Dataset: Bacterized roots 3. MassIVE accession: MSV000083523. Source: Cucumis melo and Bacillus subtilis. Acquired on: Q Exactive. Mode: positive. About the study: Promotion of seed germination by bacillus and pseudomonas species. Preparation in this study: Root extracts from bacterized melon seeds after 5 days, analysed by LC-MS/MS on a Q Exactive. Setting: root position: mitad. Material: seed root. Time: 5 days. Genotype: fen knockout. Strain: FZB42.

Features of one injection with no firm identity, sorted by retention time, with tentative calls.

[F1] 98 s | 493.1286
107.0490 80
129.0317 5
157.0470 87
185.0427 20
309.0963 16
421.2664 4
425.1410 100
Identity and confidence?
Fragments with one fitting formula: 107.0490 C7H7O+. Tentative formulas, best first: C25H26NaO7S+ (87% of fragment height); C21H26NaO12+ (87% of fragment height). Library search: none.

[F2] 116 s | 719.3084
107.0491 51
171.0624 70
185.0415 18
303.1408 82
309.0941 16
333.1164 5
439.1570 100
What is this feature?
Tentative formulas, best first: C31H52NaO17+ (92% of fragment height). The first would be C31H52O17 as [M+Na]+. Under C31H52NaO17+: main product ions: 439.1570 C19H28NaO10+, 309.0941 C13H18NaO7+, 303.1408 C12H24NaO7+, 185.0415 C6H10NaO5+, 171.0624 C6H12NaO4+, 107.0491 C7H7O+. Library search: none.

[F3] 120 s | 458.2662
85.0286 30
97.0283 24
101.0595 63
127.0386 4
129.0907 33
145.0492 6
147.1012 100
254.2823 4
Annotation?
Tentative formulas, best first: C23H41NO6P+ (91% of fragment height). The first would be C23H40NO6P as [M+H]+. Under C23H41NO6P+: peaks explained: 147.1012 C7H15O3+, 129.0907 C7H13O2+, 127.0386 C6H7O3+, 101.0595 C5H9O2+, 97.0283 C5H5O2+, 85.0286 C4H5O2+. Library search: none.
